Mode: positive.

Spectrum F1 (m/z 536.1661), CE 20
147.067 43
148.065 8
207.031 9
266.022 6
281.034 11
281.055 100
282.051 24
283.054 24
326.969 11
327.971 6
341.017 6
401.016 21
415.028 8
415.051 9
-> Likely siloxane background ion. Observed at 4.4 min.

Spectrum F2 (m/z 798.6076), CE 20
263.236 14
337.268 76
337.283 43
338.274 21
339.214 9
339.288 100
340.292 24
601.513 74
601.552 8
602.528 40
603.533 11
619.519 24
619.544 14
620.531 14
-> Likely formula C45H84NO8P ([M+H]+, ion C45H85NO8P+). This scan alone may not settle the call. Observed at 4.5 min.

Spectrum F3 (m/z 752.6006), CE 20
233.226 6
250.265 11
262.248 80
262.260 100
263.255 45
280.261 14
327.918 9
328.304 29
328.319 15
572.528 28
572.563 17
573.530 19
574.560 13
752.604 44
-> Tentative composition C44H82NO8+. Some main peaks are unassigned, so the spectrum may be mixed. Observed at 4.5 min.

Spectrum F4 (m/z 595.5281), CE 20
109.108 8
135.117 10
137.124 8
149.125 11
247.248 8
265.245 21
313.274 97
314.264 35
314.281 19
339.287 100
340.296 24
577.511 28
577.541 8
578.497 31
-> Tentative composition C37H71O5+. Observed at 4.7 min.

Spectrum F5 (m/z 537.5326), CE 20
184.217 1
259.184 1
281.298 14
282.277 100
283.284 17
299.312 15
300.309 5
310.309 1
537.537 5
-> Likely N-[2-(hexadecanoylamino)ethyl]hexadecanamide, CCCCCCCCCCCCCCCC(=O)NCCNC(=O)CCCCCCCCCCCCCCC or a close isomer (C34H68N2O2, [M+H]+). Observed at 4.7 min.
Chance of each structure for C34H68N2O2 [M+H]+: N-[2-(hexadecanoylamino)ethyl]hexadecanamide, CCCCCCCCCCCCCCCC(=O)NCCNC(=O)CCCCCCCCCCCCCCC 0.72; other 0.28

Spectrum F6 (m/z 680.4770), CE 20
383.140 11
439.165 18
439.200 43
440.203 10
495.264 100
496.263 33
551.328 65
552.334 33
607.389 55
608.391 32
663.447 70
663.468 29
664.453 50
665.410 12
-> Neutral losses: NH3 to 663.447. Tentative composition C42H67NO4P+. Observed at 5.1 min.

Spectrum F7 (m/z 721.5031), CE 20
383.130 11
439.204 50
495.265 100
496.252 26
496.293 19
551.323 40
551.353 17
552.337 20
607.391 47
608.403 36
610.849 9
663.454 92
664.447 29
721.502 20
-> Tentative composition C44H70N2O4P+. This ion alone may not settle the call. Observed at 5.1 min.

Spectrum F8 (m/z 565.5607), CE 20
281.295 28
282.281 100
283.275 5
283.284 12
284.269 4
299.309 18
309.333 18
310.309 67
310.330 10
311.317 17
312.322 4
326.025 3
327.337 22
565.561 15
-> Likely N-[2-(hexadecanoylamino)ethyl]octadecanamide, CCCCCCCCCCCCCCCCCC(=O)NCCNC(=O)CCCCCCCCCCCCCCC or a close isomer (C36H72N2O2, [M+H]+). Observed at 5.1 min.
Chance of each structure for C36H72N2O2 [M+H]+: N-[2-(hexadecanoylamino)ethyl]octadecanamide, CCCCCCCCCCCCCCCCCC(=O)NCCNC(=O)CCCCCCCCCCCCCCC 0.73; other 0.27

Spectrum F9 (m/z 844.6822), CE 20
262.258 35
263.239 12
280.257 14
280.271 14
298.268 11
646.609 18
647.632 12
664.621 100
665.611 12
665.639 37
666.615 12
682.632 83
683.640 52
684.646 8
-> Neutral losses: C6H10O5 to 682.632, C6H12O6 to 664.621. Likely the lipid HexCer 42:1;O4 (C48H93NO10, [M+H]+). Observed at 5.3 min.

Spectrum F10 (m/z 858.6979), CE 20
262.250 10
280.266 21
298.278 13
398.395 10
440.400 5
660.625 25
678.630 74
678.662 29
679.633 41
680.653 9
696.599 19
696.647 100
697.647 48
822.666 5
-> Neutral losses: C6H10O5 to 696.647, C6H12O6 to 678.630. Likely formula C49H95NO10 ([M+H]+, ion C49H96NO10+). Observed at 5.5 min.

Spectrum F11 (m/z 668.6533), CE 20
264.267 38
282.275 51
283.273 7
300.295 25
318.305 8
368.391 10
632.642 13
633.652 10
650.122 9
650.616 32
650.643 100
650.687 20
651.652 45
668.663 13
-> Neutral losses: H2O to 650.643. Likely the lipid Cer 42:0;O3 (C42H85NO4, [M+H]+). Observed at 6.1 min.

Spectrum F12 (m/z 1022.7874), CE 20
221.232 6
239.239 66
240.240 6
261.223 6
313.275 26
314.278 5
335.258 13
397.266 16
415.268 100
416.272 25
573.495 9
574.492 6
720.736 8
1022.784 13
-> Tentatively CCC=CCC=CCC=CCCCCCCCC(=O)OCC(COC1OC(C(=O)O)C(O)C(O)C1OC(=O)CCCCCCCCCCCCCCC)OC(=O)CCCCCCCCCCCCCCC or a related isomer (C59H104O12, [M+NH4]+). Observed at 6.2 min.
Chance of each structure for C59H104O12 [M+NH4]+: CCC=CCC=CCC=CCCCCCCCC(=O)OCC(COC1OC(C(=O)O)C(O)C(O)C1OC(=O)CCCCCCCCCCCCCCC)OC(=O)CCCCCCCCCCCCCCC 0.61; other 0.39

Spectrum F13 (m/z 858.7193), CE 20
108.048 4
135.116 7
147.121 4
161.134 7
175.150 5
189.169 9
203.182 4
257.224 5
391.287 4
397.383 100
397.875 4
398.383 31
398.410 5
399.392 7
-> Likely Sitoindoside II, CCCCCCCCC=CCCCCCCCC(=O)OCC1OC(OC2CCC3(C)C(=CCC4C3CCC3(C)C(C(C)CCC(CC)C(C)C)CCC43)C2)C(O)C(O)C1O or a close isomer (C53H92O7, [M+NH4]+). Likely class: Steroids and steroid derivatives. Observed at 6.3 min.
Chance of each structure for C53H92O7 [M+NH4]+: Sitoindoside II, CCCCCCCCC=CCCCCCCCC(=O)OCC1OC(OC2CCC3(C)C(=CCC4C3CCC3(C)C(C(C)CCC(CC)C(C)C)CCC43)C2)C(O)C(O)C1O 0.42; other 0.58

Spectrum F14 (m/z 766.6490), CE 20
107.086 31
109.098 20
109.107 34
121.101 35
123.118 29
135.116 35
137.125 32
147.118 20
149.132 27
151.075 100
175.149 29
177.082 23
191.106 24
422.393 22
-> Tentatively Plastoquinone, CC(C)=CCCC(C)=CCCC(C)=CCCC(C)=CCCC(C)=CCCC(C)=CCCC(C)=CCCC(C)=CCCC(C)=CCC1=CC(=O)C(C)=C(C)C1=O or a related isomer (C53H80O2, [M+NH4]+). Likely class: Prenol lipids. This scan alone may not settle the call. Observed at 7.9 min.
Chance of each structure for C53H80O2 [M+NH4]+: Plastoquinone, CC(C)=CCCC(C)=CCCC(C)=CCCC(C)=CCCC(C)=CCCC(C)=CCCC(C)=CCCC(C)=CCCC(C)=CCC1=CC(=O)C(C)=C(C)C1=O 0.28; CC(C)=CCCC(C)=CCCC(C)=CCCC(C)=CCCC(C)=CCCC=C(C)CCC(C)=CCCC(C)=CCCC(C)=CCC1=CC(=O)C(C)=C(C)C1=O 0.05; CC(C)=CCCC(C)=CCCC(C)=CCCC(C)=CCCC(C)=CCCC(C)=CCCC(C)=CCCC(C)=CCCC(C)=CCCC1=CC(=O)C=C(C)C1=O 0.03; other 0.64

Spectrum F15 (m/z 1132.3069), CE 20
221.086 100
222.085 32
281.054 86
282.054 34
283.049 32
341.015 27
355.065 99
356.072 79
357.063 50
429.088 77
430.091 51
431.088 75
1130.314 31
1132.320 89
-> Likely siloxane background ion. Observed at 8.1 min.

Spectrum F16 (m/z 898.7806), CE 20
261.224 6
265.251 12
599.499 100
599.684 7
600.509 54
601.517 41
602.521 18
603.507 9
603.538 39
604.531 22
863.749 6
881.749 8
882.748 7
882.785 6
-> Composition C57H104NO6+; not identified further. Likely class: Glycerolipids. This scan alone may not settle the call. Observed at 8.3 min.

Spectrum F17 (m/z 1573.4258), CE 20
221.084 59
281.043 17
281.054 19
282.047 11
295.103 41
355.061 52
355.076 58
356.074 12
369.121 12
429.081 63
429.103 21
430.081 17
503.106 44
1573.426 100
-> Likely siloxane background ion. This scan alone may not settle the call. Observed at 10.3 min.

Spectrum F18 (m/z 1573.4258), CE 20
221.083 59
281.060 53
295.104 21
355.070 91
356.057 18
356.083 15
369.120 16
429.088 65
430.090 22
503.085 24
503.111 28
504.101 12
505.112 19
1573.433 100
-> Likely siloxane background ion. Observed at 10.3 min.

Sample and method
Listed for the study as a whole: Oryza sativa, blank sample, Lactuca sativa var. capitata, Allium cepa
Mass spectrometer: Waters Xevo G2 Q-Tof
Sample: tissue: fruit storage parenchyma(fruit flesh); organism: Ananas comosus
Dataset: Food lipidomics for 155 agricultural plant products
